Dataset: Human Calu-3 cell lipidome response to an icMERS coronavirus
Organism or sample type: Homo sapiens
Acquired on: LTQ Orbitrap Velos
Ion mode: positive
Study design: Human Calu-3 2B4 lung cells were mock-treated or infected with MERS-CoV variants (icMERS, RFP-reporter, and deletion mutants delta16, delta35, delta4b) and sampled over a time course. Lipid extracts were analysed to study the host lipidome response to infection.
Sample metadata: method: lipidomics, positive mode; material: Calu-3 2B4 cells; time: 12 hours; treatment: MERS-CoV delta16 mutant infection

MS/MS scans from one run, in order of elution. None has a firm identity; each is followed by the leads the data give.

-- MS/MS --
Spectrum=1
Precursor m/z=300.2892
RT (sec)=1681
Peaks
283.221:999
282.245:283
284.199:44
The ion is C18H38NO2+. Much of the strong signal is not assigned to this ion.

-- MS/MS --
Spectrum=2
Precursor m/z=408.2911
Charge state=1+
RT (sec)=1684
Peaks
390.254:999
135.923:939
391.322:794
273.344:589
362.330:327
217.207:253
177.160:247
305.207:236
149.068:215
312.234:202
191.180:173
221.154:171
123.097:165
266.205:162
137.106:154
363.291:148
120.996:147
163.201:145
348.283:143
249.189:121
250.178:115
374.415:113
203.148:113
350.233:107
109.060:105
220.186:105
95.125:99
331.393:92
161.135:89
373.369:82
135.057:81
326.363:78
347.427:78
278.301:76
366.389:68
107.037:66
The ion is C24H42NO2S+. A better scan would help confirm this. Much of the strong signal is not assigned to this ion.

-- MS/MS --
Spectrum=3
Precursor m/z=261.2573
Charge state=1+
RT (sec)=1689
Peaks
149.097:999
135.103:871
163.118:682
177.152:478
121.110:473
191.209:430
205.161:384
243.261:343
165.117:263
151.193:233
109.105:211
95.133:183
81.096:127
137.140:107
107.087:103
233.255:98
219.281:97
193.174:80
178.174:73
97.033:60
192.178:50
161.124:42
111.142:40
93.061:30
The ion is C19H33+. A better scan would help confirm this. Much of the strong signal is not assigned to this ion.

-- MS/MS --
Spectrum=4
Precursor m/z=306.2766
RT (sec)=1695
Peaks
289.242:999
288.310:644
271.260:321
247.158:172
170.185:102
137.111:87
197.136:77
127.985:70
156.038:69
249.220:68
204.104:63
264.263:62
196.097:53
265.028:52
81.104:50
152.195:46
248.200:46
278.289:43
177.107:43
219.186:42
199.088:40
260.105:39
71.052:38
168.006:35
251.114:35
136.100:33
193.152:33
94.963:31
Tentative composition C18H37NNaO+. Another ion of the same compound would help confirm this.

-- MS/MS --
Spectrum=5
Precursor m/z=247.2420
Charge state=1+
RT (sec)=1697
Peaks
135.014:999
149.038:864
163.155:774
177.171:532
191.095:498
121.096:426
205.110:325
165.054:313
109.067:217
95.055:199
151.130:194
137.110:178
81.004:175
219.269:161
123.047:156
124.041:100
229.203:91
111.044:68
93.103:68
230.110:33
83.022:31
The ion is C18H31+. A better scan would help confirm this. Much of the strong signal is not assigned to this ion.

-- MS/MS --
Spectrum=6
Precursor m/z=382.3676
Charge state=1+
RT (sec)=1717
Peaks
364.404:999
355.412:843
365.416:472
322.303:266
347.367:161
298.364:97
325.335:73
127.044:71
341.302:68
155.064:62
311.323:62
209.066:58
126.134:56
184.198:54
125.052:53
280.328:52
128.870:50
Tentative composition C24H48NO2+. A better scan would help confirm this.

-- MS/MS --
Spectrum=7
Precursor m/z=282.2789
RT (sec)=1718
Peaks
282.279:999 = precursor
265.253:245 = C18H33O+ (NH3 lost)
247.242:233 = C18H31+ (H2O + NH3 lost)
97.101:60 = C7H13+ (C11H23NO lost)
135.117:56 = C10H15+ (C8H21NO lost)
149.133:53 = C11H17+ (C7H19NO lost)
114.091:48 = C6H12NO+ (C12H24 lost)
111.117:45 = C8H15+ (C10H21NO lost)
128.107:42 = C7H14NO+ (C11H22 lost)
142.123:36 = C8H16NO+ (C10H20 lost)
163.148:35
121.101:35 = C9H13+ (C9H23NO lost)
95.085:35 = C7H11+ (C11H25NO lost)
109.101:34 = C8H13+ (C10H23NO lost)
156.138:32 = C9H18NO+ (C9H18 lost)
100.076:26 = C5H10NO+ (C13H26 lost)
170.154:26 = C10H20NO+ (C8H16 lost)
184.170:25 = C11H22NO+ (C7H14 lost)
177.164:25
139.112:24 = C9H15O+ (C9H21N lost)
123.117:23 = C9H15+ (C9H21NO lost)
212.201:22 = C13H26NO+ (C5H10 lost)
125.096:22 = C8H13O+ (C10H23N lost)
111.080:21 = C7H11O+ (C11H25N lost)
191.180:21
198.185:21 = C12H24NO+ (C6H12 lost)
226.217:20 = C14H28NO+ (C4H8 lost)
151.148:18 = C11H19+ (C7H17NO lost)
125.133:18 = C9H17+ (C9H19NO lost)
153.128:17 = C10H17O+ (C8H19N lost)
137.133:16 = C10H17+ (C8H19NO lost)
165.164:15 = C12H21+ (C6H15NO lost)
97.065:15 = C6H9O+ (C12H27N lost)
167.143:12 = C11H19O+ (C7H17N lost)
107.085:12 = C8H11+ (C10H25NO lost)
181.159:12 = C12H21O+ (C6H15N lost)
A weak lead: FA 18:1 amide, C18H35NO, [M+H]+. (p = 0.61)

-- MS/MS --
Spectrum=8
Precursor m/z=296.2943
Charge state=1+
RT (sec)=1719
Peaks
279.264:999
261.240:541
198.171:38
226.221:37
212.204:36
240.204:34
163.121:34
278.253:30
The ion is C19H38NO+. A better scan would help confirm this.

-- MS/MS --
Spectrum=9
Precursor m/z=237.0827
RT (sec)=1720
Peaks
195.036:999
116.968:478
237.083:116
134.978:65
Likely calcium adduct ion: CaC8H21O3S+. (p = 0.93)

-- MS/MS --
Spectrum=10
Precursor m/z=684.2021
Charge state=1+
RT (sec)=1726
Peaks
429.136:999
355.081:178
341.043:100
Likely siloxane background ion. A better scan would help confirm this. (p = 0.93)

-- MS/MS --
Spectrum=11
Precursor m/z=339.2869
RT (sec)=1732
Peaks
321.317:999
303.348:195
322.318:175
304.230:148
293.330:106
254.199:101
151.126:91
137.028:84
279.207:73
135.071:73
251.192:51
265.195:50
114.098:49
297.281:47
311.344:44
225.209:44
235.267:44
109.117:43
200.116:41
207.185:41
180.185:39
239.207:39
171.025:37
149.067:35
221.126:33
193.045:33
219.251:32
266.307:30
The ion is C19H40NaO3+. Another ion of the same compound would help confirm this.

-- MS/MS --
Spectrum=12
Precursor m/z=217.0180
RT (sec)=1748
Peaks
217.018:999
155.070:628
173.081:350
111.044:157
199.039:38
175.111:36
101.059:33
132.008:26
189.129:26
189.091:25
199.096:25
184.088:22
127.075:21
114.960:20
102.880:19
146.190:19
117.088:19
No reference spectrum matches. No confident formula. Small ions: 111.044 C6H7O2+.

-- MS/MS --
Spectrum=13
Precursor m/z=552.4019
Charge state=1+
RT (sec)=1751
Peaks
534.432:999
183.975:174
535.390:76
Tentative composition C28H59NO7P+. A better scan would help confirm this. Much of the strong signal is not assigned to this ion.

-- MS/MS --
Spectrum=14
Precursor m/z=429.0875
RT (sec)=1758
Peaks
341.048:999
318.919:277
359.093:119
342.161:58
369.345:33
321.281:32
Likely siloxane background ion. A better scan would help confirm this. (p = 0.93)

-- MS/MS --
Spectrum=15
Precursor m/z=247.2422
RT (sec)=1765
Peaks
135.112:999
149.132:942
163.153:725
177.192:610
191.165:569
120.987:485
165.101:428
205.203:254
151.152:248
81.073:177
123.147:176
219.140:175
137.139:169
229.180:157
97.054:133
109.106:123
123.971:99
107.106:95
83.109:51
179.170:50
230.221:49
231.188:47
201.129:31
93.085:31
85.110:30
The ion is C18H31+. May be an in-source fragment. Much of the strong signal is not assigned to this ion.
